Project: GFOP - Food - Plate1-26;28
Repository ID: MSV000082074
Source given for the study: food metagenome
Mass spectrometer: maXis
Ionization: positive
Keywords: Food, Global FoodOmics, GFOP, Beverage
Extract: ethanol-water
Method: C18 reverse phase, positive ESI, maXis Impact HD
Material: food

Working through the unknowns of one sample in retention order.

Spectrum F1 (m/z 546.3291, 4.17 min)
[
70.0661; 6.87
72.0819; 2.43
86.0971; 5.51 <C5H12N+>
126.0547; 2.39
141.1019; 32.35 <C7H13N2O+>
142.1059; 2.70
143.1176; 11.63 <C7H15N2O+>
166.0863; 8.76 <C9H12NO2+>
169.0970; 100.00 <C8H13N2O2+>
170.1003; 10.25
171.1123; 9.77 <C8H15N2O2+>
183.1490; 18.13 <C10H19N2O+>
211.1439; 38.45 <C11H19N2O2+>
212.1471; 5.02
240.1700; 8.31 <C12H22N3O2+>
265.1547; 21.58 <C14H21N2O3+>
266.1573; 3.41
268.1653; 42.82 <C13H22N3O3+>
269.1684; 7.44
282.1809; 40.80 <C14H24N3O3+>
283.1838; 7.07
336.1912; 2.53
353.2547; 13.11 <C18H33N4O3+>
381.2494; 13.05 <C19H33N4O4+>
382.2521; 3.02
433.2447; 32.37 <C22H33N4O5+>
434.2480; 8.49
546.3289; 21.34 <C28H44N5O6+ precursor>
]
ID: Tentatively CCC(C)C(N)C(=O)N1CCCC1C(=O)NC(C)C(=O)NC(C(=O)NC(Cc1ccccc1)C(=O)O)C(C)C or a related isomer (C28H43N5O6, [M+H]+).
Candidates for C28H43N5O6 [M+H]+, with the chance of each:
41% CCC(C)C(N)C(=O)N1CCCC1C(=O)NC(C)C(=O)NC(C(=O)NC(Cc1ccccc1)C(=O)O)C(C)C
4% CC(C)CC(N)C(=O)N1CCCC1C(=O)NC(C)C(=O)NC(C(=O)NC(Cc1ccccc1)C(=O)O)C(C)C (in silico)
55% not listed

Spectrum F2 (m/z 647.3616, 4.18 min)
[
86.0968; 37.13 <C5H12N+>
157.0598; 6.36
173.1283; 52.69 <C8H17N2O2+>
175.0713; 13.21 <C6H11N2O4+>
183.1127; 12.30 <C9H15N2O2+>
201.1241; 58.98 <C9H17N2O3+>
202.1272; 5.73
203.0663; 43.99 <C7H11N2O5+>
245.1861; 13.35 <C12H25N2O3+>
270.1444; 5.51 <C12H20N3O4+>
271.1303; 9.16 <C13H15N6O+>
288.1543; 11.10
296.1967; 6.89 <C15H26N3O3+>
298.1392; 14.43 <C13H20N3O5+>
316.1505; 51.22 <C13H22N3O6+>
317.1531; 8.91
332.2167; 9.72
367.1605; 8.98
384.2122; 5.66 <C18H30N3O6+>
385.1714; 100.00
386.1750; 19.32
403.1821; 50.68 <C16H27N4O8+>
404.1857; 9.61
470.2624; 7.03
488.2732; 8.58
498.2534; 20.29
499.2574; 5.58
516.2683; 11.22
]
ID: Tentatively CCC(C)C(NC(=O)C(CC(=O)O)NC(=O)C(N)CO)C(=O)NC(CO)C(=O)NC(CC(C)C)C(=O)NC(CC(C)C)C(=O)O or a related isomer (C28H50N6O11, [M+H]+).

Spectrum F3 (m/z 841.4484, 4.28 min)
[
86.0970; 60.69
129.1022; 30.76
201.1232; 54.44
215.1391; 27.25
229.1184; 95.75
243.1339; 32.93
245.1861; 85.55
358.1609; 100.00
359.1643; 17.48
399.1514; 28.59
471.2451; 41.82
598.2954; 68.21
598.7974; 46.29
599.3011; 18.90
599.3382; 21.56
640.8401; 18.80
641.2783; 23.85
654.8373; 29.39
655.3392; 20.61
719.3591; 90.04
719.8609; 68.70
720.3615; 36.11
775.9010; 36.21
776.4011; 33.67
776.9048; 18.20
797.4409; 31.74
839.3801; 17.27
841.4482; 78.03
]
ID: By mass alone: 129.1022 C6H13N2O+, 86.0970 C5H12N+.

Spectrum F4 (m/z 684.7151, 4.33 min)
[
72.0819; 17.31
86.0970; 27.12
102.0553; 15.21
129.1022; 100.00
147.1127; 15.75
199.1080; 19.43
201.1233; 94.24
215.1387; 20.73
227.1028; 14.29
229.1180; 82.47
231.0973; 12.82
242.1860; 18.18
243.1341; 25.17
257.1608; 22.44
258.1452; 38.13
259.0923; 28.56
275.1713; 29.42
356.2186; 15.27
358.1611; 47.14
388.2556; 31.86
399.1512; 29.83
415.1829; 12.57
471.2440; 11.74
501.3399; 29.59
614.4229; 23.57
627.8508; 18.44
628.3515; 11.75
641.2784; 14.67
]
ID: By mass alone: 147.1127 C6H15N2O2+, 129.1022 C6H13N2O+, 102.0553 C4H8NO2+, 86.0970 C5H12N+.

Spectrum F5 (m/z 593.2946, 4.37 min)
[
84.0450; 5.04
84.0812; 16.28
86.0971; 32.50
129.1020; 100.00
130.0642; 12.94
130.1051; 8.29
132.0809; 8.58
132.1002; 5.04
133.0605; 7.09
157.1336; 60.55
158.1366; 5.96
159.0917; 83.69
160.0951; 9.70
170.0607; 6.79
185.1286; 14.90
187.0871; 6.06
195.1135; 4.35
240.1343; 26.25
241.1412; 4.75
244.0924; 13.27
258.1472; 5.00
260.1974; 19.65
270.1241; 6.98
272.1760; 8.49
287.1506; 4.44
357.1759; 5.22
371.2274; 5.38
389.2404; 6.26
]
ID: By mass alone: 159.0917 C10H11N2+, 157.1336 C8H17N2O+, 132.0809 C9H10N+, 86.0971 C5H12N+, 84.0812 C5H10N+, 84.0450 C4H6NO+.

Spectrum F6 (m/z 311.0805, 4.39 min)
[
92.0492; 7.25 <C6H6N+>
108.0439; 34.91 <C6H6NO+>
127.0507; 2.71
141.0536; 3.84
154.0617; 14.15 <C6H8N3O2+>
155.0679; 10.00
156.0118; 32.98 <C6H6NO2S+>
156.0765; 100.00 <C6H10N3O2+>
157.0463; 2.62
157.0787; 5.41
173.0584; 7.10
218.0218; 5.76
230.0828; 3.24
245.1024; 10.30 <C12H13N4O2+ (H2O2S lost)>
311.0796; 13.67 <C12H15N4O4S+ precursor>
]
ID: [M+H]+ of C12H14N4O4S, probably Sulfadimethoxine, COc1cc(NS(=O)(=O)c2ccc(N)cc2)nc(OC)n1.
Candidates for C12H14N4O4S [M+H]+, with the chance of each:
78% Sulfadimethoxine, COc1cc(NS(=O)(=O)c2ccc(N)cc2)nc(OC)n1
9% sulphamoprine, COc1cc(OC)nc(NS(=O)(=O)c2ccc(N)cc2)n1
5% Sulfadoxine, COc1ncnc(NS(=O)(=O)c2ccc(N)cc2)c1OC
8% not listed

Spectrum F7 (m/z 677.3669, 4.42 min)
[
86.0969; 16.49 <C5H12N+>
120.0797; 16.86
129.0996; 7.66
141.1025; 16.35 <C7H13N2O+>
169.0979; 88.18 <C8H13N2O2+>
171.1122; 14.71 <C8H15N2O2+>
183.1512; 12.16
201.1231; 12.41 <C9H17N2O3+>
211.1441; 50.39 <C11H19N2O2+>
212.1448; 7.46
219.1493; 15.53 <C13H19N2O+>
229.1166; 9.34
240.1728; 13.17
247.1426; 11.34
264.1713; 7.15 <C14H22N3O2+>
268.1654; 100.00 <C13H22N3O3+>
269.1682; 14.92
282.1806; 71.29 <C14H24N3O3+>
283.1849; 12.21
297.1262; 23.29
353.2563; 29.79
381.2508; 46.53
382.2512; 12.93
415.2325; 19.51 <C22H31N4O4+>
528.3182; 15.83 <C28H42N5O5+>
564.2830; 24.56
565.2850; 9.60
677.3695; 61.23 <C36H49N6O7+ precursor>
]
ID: Likely formula C36H48N6O7 ([M+H]+, ion C36H49N6O7+). This scan alone may not settle the call.
Candidates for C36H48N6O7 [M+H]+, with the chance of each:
16% CCC(C)C(N)C(=O)NC(C(=O)NC(Cc1ccc(O)cc1)C(=O)N1CCCC1C(=O)NC(Cc1c[nH]c2ccccc12)C(=O)O)C(C)C
11% CCC(C)C(NC(=O)C(N)C(C)C)C(=O)NC(Cc1ccc(O)cc1)C(=O)N1CCCC1C(=O)NC(Cc1c[nH]c2ccccc12)C(=O)O (in silico)
73% not listed

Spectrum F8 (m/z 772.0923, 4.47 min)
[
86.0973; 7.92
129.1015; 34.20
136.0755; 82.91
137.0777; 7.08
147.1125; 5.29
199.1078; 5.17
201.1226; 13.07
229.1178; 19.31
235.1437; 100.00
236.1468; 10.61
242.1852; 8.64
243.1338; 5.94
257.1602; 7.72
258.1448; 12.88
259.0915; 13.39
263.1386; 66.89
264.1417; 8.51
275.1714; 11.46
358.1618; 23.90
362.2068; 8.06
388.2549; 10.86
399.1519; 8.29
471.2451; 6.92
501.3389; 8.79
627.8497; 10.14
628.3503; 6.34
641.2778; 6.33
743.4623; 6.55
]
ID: By mass alone: 147.1125 C6H15N2O2+, 136.0755 C8H10NO+.
